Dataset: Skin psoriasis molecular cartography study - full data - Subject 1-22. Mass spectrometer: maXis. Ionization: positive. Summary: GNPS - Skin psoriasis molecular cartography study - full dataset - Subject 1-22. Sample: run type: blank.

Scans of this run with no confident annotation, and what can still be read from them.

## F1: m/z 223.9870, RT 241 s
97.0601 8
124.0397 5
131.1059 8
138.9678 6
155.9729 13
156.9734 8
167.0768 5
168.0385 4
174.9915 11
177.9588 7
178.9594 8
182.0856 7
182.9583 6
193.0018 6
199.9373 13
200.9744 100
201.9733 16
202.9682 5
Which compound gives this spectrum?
Likely inorganic or metal-containing ion. A better scan would help confirm this. (p = 0.78)

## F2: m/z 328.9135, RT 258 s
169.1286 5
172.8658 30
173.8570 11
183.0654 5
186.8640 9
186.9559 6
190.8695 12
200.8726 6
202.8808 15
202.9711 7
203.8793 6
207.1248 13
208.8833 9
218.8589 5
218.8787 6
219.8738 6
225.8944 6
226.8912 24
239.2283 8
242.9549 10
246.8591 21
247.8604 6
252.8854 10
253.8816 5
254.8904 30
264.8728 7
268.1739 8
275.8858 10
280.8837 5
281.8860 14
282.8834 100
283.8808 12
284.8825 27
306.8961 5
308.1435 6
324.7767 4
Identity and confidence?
Likely inorganic or metal-containing ion. A better scan would help confirm this. (p = 0.61)

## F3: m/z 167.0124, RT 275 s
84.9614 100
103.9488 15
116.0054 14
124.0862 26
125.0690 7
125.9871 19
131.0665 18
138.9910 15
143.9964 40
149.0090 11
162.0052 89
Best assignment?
Reads as calcium adduct ion (CaC5H7N2O2+). (p = 0.86)

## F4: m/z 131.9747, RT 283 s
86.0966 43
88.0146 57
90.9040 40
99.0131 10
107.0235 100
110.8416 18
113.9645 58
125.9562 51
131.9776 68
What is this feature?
Mass differences fit H2O to 113.9645.

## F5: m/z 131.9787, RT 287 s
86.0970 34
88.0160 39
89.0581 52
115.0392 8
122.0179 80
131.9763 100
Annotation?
Unassigned.

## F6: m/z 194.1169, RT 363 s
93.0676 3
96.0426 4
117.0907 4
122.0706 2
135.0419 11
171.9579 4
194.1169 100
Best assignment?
Ion formula probably C11H16NO2+.

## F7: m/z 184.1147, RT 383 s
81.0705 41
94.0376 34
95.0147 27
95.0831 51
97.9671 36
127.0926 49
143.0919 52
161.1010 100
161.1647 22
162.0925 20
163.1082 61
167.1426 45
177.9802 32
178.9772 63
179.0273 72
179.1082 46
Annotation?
Small ions: 81.0705 C6H9+.

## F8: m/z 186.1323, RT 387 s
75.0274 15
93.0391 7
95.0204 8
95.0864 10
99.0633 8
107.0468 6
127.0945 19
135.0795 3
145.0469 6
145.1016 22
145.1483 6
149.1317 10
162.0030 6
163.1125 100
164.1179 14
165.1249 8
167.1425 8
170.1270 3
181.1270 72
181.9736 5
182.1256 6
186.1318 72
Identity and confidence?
Small ions: 95.0864 C7H11+.

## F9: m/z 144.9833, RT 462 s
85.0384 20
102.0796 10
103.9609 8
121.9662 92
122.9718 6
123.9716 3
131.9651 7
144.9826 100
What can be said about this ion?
Reads as chromium adduct ion (CrC2H7NO3+). (p = 0.86)

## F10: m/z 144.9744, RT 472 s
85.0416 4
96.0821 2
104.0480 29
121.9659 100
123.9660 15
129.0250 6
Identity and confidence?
Likely inorganic or metal-containing ion. (p = 0.80)

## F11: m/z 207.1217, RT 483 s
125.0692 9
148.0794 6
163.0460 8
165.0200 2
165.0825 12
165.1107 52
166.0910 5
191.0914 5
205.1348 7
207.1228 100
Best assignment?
Mass differences fit C2H2O to 165.1107. Ion formula probably C8H16N4NaO+. This ion alone may not settle the call. (p = 0.64)

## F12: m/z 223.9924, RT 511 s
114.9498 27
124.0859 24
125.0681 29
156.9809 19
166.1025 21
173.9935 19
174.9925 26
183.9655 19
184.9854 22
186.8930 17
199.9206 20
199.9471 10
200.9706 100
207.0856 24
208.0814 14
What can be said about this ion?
Likely inorganic or metal-containing ion. A better scan would help confirm this. (p = 0.78)

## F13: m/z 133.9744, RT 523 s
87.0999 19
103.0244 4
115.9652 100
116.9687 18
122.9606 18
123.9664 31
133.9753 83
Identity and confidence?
Likely inorganic or metal-containing ion. A better scan would help confirm this. (p = 0.62)

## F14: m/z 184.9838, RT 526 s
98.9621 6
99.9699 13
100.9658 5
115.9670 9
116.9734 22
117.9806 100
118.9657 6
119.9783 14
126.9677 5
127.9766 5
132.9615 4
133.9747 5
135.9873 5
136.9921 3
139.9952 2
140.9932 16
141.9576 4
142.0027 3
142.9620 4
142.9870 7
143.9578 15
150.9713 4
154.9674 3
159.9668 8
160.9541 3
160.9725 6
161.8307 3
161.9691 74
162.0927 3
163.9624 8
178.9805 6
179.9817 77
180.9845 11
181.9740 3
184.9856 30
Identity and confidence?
Likely inorganic or metal-containing ion. (p = 0.80)

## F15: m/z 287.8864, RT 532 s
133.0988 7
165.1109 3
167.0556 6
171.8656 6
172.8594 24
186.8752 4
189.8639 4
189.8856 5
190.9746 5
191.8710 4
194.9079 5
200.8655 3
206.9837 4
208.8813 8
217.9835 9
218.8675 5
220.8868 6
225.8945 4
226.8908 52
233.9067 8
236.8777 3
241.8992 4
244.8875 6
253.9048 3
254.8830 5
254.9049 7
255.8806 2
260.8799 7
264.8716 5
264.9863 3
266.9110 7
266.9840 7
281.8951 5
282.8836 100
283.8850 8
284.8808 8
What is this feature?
Ion formula probably C5H4BrN3NaOS2+. Much of the strong signal is not assigned to this ion.

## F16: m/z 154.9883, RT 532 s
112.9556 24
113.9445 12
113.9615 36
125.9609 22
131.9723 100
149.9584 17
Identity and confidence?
Likely inorganic or metal-containing ion. (p = 0.80)
